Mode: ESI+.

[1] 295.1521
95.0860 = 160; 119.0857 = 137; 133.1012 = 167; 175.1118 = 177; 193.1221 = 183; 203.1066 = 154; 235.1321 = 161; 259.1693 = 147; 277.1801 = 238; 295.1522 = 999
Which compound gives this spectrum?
Ion formula probably C14H24NaO5+. This ion alone may not settle the call. Eluted at 8.3 min.
Peak assignments: m/z 295.1522 C14H24NaO5+ (precursor) | m/z 203.1066 C13H15O2+ (CH9NaO3 lost) | m/z 193.1221 C12H17O2+ | m/z 175.1118 C12H15O+ | m/z 119.0857 C9H11+ | m/z 95.0860 C7H11+

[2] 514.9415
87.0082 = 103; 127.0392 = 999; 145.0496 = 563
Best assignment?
By mass alone: 145.0496 C6H9O4+, 127.0392 C6H7O3+, 87.0082 C3H3O3+. Eluted at 8.4 min.

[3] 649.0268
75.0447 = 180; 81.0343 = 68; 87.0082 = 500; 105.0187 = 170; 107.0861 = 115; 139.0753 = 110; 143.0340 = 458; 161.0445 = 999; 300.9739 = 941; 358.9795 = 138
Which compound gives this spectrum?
By mass alone: 161.0445 C6H9O5+, 143.0340 C6H7O4+, 107.0861 C8H11+, 105.0187 C3H5O4+, 87.0082 C3H3O3+. Eluted at 8.5 min.

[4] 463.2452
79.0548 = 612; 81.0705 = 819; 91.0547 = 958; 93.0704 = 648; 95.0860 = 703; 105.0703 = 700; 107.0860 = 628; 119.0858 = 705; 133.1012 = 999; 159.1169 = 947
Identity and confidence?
By mass alone: 159.1169 C12H15+, 119.0858 C9H11+, 107.0860 C8H11+, 105.0703 C8H9+, 95.0860 C7H11+, 93.0704 C7H9+, 91.0547 C7H7+, 81.0705 C6H9+, 79.0548 C6H7+. Eluted at 8.5 min.

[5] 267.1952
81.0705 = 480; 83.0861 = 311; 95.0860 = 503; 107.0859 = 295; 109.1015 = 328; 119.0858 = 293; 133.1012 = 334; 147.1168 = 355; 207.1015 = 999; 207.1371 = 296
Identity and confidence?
Ion formula C16H27O3+; adduct and structure open. Eluted at 8.6 min.
Chance of each structure for C16H26O3 [M+H]+: 3-[(E)-dodec-1-enyl]oxolane-2,5-dione, CCCCCCCCCCC=CC1CC(=O)OC1=O: 0.12 | 3-(4,6,8-trimethylnon-2-enyl)oxolane-2,5-dione, CC(C)CC(C)CC(C)C=CCC1CC(=O)OC1=O: 0.03 | other: 0.85
Peak assignments: m/z 147.1168 C11H15+ | m/z 119.0858 C9H11+ | m/z 109.1015 C8H13+ | m/z 107.0859 C8H11+ | m/z 95.0860 C7H11+ | m/z 83.0861 C6H11+ | m/z 81.0705 C6H9+

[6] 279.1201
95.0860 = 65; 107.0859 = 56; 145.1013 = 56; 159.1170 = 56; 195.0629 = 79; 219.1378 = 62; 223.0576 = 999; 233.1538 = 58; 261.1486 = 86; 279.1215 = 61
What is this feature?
Ion C13H20NaO5+, likely [M+Na]+ of C13H20O5; structure open. Eluted at 8.8 min.
Peak assignments: m/z 279.1215 C13H20NaO5+ (precursor) | m/z 223.0576 C9H12NaO5+ (C4H8 lost) | m/z 195.0629 C8H12NaO4+ (C5H8O lost) | m/z 159.1170 C12H15+ | m/z 145.1013 C11H13+ | m/z 107.0859 C8H11+ | m/z 95.0860 C7H11+

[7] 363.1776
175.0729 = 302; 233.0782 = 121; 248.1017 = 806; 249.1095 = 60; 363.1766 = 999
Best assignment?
Ion C18H28NaO6+, likely [M+Na]+ of C18H28O6; structure open. Eluted at 9.3 min.
Peak assignments: m/z 363.1766 C18H28NaO6+ (precursor) | m/z 249.1095 C12H18NaO4+ | m/z 248.1017 C12H17NaO4+• | m/z 233.0782 C11H14NaO4+ | m/z 175.0729 C9H12NaO2+

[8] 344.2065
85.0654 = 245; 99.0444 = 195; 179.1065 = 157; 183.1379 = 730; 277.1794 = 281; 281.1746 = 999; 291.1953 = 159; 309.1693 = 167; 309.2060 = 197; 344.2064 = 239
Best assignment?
Ion formula probably C17H30NO6+. Eluted at 9.3 min.
Peak assignments: m/z 344.2064 C17H30NO6+ (precursor) | m/z 281.1746 C16H25O4+ (CH5NO2 lost) | m/z 183.1379 C11H19O2+ | m/z 179.1065 C11H15O2+ | m/z 99.0444 C5H7O2+ | m/z 85.0654 C5H9O+

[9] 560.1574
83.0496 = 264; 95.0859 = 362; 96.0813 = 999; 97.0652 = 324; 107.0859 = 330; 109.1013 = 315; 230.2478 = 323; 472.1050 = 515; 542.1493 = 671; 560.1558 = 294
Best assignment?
Losses from the precursor: H2O to 542.1493. By mass alone: 109.1013 C8H13+, 107.0859 C8H11+, 97.0652 C6H9O+, 96.0813 C6H10N+, 95.0859 C7H11+, 83.0496 C5H7O+. Eluted at 9.5 min.

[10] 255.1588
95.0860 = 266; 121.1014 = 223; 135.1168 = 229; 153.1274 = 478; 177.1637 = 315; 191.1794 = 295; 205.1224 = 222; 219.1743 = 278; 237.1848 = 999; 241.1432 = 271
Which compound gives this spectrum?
Ion formula C14H23O4+; adduct and structure open. Eluted at 9.5 min.
Peak assignments: m/z 241.1432 C13H21O4+ (CH2 lost) | m/z 205.1224 C13H17O2+ (CH6O2 lost) | m/z 177.1637 C13H21+ (CH2O4 lost) | m/z 153.1274 C10H17O+ | m/z 135.1168 C10H15+ | m/z 95.0860 C7H11+

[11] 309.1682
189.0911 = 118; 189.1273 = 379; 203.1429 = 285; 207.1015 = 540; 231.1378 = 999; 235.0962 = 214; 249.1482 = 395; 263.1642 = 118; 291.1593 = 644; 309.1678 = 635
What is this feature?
Losses from the precursor: H2O to 291.1593, CH2O2 to 263.1642, C2H4O2 to 249.1482. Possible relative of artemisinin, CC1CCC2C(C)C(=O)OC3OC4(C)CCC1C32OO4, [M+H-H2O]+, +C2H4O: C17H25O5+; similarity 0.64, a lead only. Eluted at 9.5 min.

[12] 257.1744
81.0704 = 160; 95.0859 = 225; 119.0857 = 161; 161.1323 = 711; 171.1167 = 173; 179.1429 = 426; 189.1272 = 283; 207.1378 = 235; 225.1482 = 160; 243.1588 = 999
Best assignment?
Tentatively the lipid FA 13:2;O2 methyl ester (C14H24O4, [M+H]+). Eluted at 9.6 min.
Peak assignments: m/z 243.1588 C13H23O4+ (CH2 lost) | m/z 225.1482 C13H21O3+ (CH4O lost) | m/z 207.1378 C13H19O2+ (CH6O2 lost) | m/z 189.1272 C13H17O+ (CH8O3 lost) | m/z 179.1429 C12H19O+ (C2H6O3 lost) | m/z 171.1167 C13H15+ (CH10O4 lost) | m/z 161.1323 C12H17+ (C2H8O4 lost) | m/z 119.0857 C9H11+ | m/z 95.0859 C7H11+ | m/z 81.0704 C6H9+

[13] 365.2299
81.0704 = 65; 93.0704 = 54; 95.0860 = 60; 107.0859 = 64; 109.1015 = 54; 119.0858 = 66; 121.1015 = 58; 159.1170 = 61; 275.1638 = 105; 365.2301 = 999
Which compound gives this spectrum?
Ion C19H34NaO5+, likely [M+Na]+ of C19H34O5; structure open. This ion alone may not settle the call. Eluted at 9.6 min.
Peak assignments: m/z 365.2301 C19H34NaO5+ (precursor) | m/z 159.1170 C12H15+ | m/z 119.0858 C9H11+ | m/z 109.1015 C8H13+ | m/z 107.0859 C8H11+ | m/z 95.0860 C7H11+ | m/z 93.0704 C7H9+ | m/z 81.0704 C6H9+

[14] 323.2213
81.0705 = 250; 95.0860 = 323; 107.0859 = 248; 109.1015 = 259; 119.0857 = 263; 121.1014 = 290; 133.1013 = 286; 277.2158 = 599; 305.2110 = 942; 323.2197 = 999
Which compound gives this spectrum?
Losses from the precursor: H2O to 305.2110, CH2O2 to 277.2158. By mass alone: 119.0857 C9H11+, 109.1015 C8H13+, 107.0859 C8H11+, 95.0860 C7H11+, 81.0705 C6H9+. Eluted at 9.6 min.

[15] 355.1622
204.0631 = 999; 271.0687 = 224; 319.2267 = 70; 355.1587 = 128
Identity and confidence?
Likely Isoxaben, CCC(C)(CC)c1cc(NC(=O)c2c(OC)cccc2OC)on1 (C18H24N2O4, [M+Na]+). Likely class: Benzene and substituted derivatives. Eluted at 9.8 min.
Chance of each structure for C18H24N2O4 [M+Na]+: Isoxaben, CCC(C)(CC)c1cc(NC(=O)c2c(OC)cccc2OC)on1: 0.74 | 10-(2-cyanoprop-2-enoyloxy)decyl 2-cyanoprop-2-enoate, C=C(C#N)C(=O)OCCCCCCCCCCOC(=O)C(=C)C#N: 0.03 | other: 0.23
Peak assignments: m/z 271.0687 C12H12N2NaO4+ (C6H12 lost) | m/z 204.0631 C9H11NNaO3+

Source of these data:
Source given for the study: environmental samples
Instrument: Q Exactive
Storage ph: 2
Setting: coastal seawater pier
Time: 20 h
Material: seawater extracted on PPL resin
Treatment: xenobiotic mix spike
Dose: 10 ng
Dataset: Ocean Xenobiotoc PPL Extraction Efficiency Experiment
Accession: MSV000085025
